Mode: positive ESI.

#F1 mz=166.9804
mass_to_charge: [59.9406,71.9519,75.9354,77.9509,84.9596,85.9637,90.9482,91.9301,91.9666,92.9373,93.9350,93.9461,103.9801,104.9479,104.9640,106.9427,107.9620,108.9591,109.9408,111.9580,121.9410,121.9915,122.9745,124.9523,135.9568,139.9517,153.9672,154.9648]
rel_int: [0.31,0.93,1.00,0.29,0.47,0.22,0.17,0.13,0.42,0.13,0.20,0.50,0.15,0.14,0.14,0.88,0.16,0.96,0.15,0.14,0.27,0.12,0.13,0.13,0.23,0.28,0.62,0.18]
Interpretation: Reads as inorganic or metal-containing ion. Estimated probability 0.80. Elutes at 13.9 min.

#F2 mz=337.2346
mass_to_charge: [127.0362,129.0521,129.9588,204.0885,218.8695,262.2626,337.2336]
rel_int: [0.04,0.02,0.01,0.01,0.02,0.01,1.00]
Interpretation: Likely formula C18H34O4 ([M+Na]+, ion C18H34NaO4+). This scan alone may not settle the call. Estimated probability 0.72. Elutes at 13.8 min.
Structure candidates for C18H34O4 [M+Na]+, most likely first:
- Dibutyl sebacate, CCCCOC(=O)CCCCCCCCC(=O)OCCCC 0.24
- none of these 0.76
Peaks:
- m/z 337.2336 C18H34NaO4+ (precursor)
- m/z 129.0521 C4H10NaO3+
- m/z 127.0362 C4H8NaO3+

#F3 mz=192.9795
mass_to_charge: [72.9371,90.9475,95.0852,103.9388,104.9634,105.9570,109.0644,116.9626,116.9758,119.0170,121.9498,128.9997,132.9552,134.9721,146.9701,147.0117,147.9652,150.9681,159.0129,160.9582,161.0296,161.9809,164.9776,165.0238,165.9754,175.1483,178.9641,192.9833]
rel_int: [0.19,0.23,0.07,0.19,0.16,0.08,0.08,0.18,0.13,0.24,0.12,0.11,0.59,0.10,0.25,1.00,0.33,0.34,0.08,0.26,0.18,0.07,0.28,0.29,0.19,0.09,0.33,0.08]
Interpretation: Reads as inorganic or metal-containing ion. Estimated probability 0.80. Elutes at 13.8 min.

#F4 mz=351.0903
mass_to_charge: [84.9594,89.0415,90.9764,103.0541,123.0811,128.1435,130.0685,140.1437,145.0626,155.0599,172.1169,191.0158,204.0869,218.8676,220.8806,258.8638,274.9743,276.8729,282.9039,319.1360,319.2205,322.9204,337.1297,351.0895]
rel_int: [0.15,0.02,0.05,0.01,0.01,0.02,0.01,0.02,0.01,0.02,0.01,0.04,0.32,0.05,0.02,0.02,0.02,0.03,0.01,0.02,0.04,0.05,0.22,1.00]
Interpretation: No confident formula. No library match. Elutes at 13.8 min.

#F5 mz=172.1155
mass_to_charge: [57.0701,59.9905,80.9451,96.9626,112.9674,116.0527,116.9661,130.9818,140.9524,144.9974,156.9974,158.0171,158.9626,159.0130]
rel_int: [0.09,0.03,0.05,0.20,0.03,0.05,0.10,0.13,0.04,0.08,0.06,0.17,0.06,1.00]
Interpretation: Ion formula C9H18NS+; adduct and structure open. Possibly formed in the source. Some main peaks are unassigned, so the spectrum may be mixed. Elutes at 13.9 min.

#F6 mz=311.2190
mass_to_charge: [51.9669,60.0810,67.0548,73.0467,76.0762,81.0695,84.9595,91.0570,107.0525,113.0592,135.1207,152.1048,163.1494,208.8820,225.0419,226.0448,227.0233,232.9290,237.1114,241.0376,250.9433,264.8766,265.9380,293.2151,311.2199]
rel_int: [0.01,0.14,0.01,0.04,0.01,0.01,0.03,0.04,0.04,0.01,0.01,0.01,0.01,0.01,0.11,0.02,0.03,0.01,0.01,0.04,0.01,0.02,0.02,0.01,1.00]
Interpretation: No confident formula. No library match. Elutes at 13.9 min.

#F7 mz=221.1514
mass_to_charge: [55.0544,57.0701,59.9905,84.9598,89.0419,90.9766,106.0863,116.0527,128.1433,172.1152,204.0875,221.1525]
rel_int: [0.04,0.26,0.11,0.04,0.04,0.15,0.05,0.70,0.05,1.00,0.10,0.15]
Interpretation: No confident formula. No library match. Elutes at 13.8 min.

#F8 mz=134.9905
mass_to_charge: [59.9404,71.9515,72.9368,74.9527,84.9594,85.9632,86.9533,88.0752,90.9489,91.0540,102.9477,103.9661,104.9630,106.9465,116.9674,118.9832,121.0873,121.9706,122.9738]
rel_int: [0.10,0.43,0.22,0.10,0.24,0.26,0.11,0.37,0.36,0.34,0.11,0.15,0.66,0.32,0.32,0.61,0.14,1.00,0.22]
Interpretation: Reads as inorganic or metal-containing ion. Estimated probability 0.80. Elutes at 13.9 min.

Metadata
Organism or sample type: Mus musculus
MS platform: Q Exactive HF
Study design: Metabolomic profiling of mouse pancreatic islets exposed to inorganic arsenic and its metabolites to find metabolic pathways linked to impaired insulin secretion and diabetes.
Material: pancreatic islets
Study: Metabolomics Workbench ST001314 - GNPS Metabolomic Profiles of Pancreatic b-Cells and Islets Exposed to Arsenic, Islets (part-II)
